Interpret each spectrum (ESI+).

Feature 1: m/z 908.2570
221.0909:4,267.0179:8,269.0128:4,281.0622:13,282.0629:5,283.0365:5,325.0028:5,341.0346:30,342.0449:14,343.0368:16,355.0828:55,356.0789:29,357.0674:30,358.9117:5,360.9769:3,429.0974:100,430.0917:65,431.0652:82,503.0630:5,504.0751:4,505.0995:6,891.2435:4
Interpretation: Likely siloxane background ion. A better scan would help confirm this. Retention 1438 s.

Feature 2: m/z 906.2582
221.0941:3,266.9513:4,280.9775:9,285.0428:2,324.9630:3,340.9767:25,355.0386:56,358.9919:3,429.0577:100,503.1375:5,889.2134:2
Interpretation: Likely siloxane background ion. A better scan would help confirm this. Retention 1446 s.

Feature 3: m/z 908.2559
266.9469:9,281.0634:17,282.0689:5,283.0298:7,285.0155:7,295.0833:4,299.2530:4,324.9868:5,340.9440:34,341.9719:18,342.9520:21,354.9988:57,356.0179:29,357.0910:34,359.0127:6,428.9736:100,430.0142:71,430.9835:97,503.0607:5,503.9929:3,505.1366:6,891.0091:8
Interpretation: Likely siloxane background ion. A better scan would help confirm this. Retention 1446 s.

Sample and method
Acquired on: LTQ Velos ETD
Study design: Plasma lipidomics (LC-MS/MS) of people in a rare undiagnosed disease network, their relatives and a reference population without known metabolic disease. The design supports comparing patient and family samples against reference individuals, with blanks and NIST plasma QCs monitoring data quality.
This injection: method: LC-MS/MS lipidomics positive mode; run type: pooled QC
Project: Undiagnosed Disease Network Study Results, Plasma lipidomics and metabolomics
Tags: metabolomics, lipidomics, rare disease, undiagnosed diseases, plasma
